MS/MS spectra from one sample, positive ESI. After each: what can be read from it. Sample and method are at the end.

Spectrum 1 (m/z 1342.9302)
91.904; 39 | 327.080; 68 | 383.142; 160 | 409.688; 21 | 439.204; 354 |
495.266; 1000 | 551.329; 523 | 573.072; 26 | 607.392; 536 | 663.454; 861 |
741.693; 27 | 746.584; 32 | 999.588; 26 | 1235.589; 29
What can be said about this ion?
Ion formula probably C84H130NO8P2+. Another ion of the same compound would help confirm this. Much of the strong signal is not assigned to this ion. It comes off at 11.8 min.

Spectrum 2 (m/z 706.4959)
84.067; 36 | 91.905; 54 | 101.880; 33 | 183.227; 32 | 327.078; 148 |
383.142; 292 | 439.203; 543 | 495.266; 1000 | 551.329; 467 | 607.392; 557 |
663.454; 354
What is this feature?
Formula candidates: C46H64N3O3+ (score 0.16, explains 86%). It comes off at 11.8 min.

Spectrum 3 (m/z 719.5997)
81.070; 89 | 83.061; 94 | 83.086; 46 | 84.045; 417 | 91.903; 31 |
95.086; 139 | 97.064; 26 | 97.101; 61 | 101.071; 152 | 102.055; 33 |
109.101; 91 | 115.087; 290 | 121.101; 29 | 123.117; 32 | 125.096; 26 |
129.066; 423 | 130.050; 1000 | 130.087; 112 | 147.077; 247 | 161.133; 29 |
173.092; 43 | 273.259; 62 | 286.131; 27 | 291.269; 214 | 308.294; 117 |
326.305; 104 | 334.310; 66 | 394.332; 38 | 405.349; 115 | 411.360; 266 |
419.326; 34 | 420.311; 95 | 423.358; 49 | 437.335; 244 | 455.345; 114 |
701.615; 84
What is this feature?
Low-mass fragments fit 147.077 C5H11N2O3+, 130.087 C6H12NO2+, 130.050 C5H8NO3+, 129.066 C5H9N2O2+, 115.087 C5H11N2O+, 109.101 C8H13+, 101.071 C4H9N2O+, 97.101 C7H13+, 95.086 C7H11+, 84.045 C4H6NO+, 83.061 C4H7N2+, 81.070 C6H9+. It comes off at 11.9 min.

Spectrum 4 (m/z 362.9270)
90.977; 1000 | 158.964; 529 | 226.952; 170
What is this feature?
Likely inorganic or metal-containing ion. It comes off at 12.0 min.

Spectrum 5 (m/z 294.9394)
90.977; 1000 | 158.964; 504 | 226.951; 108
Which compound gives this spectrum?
Likely inorganic or metal-containing ion. It comes off at 12.2 min.

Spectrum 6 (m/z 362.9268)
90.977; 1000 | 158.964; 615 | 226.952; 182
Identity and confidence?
Likely salt cluster ion: C5H5O10Na6+. It comes off at 12.2 min.

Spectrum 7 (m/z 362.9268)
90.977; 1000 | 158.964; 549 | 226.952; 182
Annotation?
Likely inorganic or metal-containing ion. It comes off at 12.3 min.

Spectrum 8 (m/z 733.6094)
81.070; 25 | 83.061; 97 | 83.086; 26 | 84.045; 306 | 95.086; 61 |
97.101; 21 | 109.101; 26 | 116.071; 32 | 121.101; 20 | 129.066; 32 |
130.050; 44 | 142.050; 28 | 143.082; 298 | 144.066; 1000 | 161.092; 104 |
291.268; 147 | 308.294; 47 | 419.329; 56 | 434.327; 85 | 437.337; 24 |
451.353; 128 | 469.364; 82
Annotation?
Low-mass fragments fit 161.092 C6H13N2O3+, 144.066 C6H10NO3+, 143.082 C6H11N2O2+, 95.086 C7H11+, 84.045 C4H6NO+, 83.061 C4H7N2+. Formula candidates: C44H81N2O6+ (score 0.34, explains 100%). It comes off at 12.4 min.

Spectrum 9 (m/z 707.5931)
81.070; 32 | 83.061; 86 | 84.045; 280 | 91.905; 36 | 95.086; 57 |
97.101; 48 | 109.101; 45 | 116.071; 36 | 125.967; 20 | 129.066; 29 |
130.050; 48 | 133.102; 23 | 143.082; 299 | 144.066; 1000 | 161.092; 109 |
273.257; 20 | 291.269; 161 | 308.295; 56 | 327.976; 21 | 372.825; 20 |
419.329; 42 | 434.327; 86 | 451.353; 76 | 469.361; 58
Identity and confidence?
Likely formula C42H78N2O6 ([M+H]+, ion C42H79N2O6+). It comes off at 12.4 min.
Peak assignments: 451.353 C26H47N2O4+; 434.327 C26H44NO4+; 419.329 C25H43N2O3+; 308.295 C20H38NO+; 291.269 C20H35O+; 161.092 C6H13N2O3+; 144.066 C6H10NO3+; 143.082 C6H11N2O2+; 130.050 C5H8NO3+; 109.101 C8H13+; 97.101 C7H13+; 95.086 C7H11+; 84.045 C4H6NO+; 83.061 C4H7N2+

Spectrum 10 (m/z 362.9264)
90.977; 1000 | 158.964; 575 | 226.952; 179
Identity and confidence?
Likely inorganic or metal-containing ion. It comes off at 12.4 min.

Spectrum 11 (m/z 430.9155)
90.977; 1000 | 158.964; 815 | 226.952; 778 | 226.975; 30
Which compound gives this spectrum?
Likely salt cluster ion: C6H6O12Na7+. It comes off at 12.4 min.

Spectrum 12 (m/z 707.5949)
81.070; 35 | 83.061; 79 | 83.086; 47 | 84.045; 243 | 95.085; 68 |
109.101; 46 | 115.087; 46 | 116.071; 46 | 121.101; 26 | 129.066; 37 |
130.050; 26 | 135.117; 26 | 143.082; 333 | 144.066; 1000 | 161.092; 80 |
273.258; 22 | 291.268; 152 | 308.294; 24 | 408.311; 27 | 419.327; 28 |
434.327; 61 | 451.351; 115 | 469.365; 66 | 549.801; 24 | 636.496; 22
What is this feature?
Likely formula C42H78N2O6 ([M+H]+, ion C42H79N2O6+). It comes off at 12.5 min.
Peak assignments: 469.365 C26H49N2O5+; 434.327 C26H44NO4+; 291.268 C20H35O+; 161.092 C6H13N2O3+; 144.066 C6H10NO3+; 143.082 C6H11N2O2+; 116.071 C5H10NO2+; 115.087 C5H11N2O+; 109.101 C8H13+; 95.085 C7H11+; 84.045 C4H6NO+; 83.086 C6H11+; 83.061 C4H7N2+

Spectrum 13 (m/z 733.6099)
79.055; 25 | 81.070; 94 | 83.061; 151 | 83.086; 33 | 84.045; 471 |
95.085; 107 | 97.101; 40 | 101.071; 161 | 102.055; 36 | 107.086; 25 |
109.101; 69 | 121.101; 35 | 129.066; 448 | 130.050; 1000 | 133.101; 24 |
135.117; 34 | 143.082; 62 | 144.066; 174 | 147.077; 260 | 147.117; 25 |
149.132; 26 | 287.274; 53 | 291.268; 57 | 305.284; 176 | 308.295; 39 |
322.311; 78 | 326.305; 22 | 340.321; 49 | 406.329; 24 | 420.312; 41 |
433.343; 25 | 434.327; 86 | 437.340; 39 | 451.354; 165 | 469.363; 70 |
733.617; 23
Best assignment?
Ion formula probably C44H81N2O6+. It comes off at 12.5 min.
Peak assignments: 733.617 C44H81N2O6+ precursor; 469.363 C26H49N2O5+; 451.354 C26H47N2O4+; 434.327 C26H44NO4+; 420.312 C25H42NO4+; 340.321 C21H42NO2+; 322.311 C21H40NO+; 305.284 C21H37O+; 291.268 C20H35O+; 287.274 C21H35+; 147.077 C5H11N2O3+; 144.066 C6H10NO3+; 143.082 C6H11N2O2+; 130.050 C5H8NO3+; 129.066 C5H9N2O2+; 109.101 C8H13+; 101.071 C4H9N2O+; 95.085 C7H11+; 84.045 C4H6NO+; 83.061 C4H7N2+; 81.070 C6H9+

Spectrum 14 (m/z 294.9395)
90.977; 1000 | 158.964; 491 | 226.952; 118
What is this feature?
Likely inorganic or metal-containing ion. It comes off at 12.5 min.

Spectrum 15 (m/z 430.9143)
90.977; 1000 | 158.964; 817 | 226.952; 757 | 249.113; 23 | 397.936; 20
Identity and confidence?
Likely salt cluster ion: C6H6O12Na7+. It comes off at 12.5 min.

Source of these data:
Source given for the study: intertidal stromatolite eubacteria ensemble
Acquired on: Q Exactive
Preparation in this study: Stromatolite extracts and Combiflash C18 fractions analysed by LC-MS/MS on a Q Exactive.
This injection: setting: intertidal pool
Dataset: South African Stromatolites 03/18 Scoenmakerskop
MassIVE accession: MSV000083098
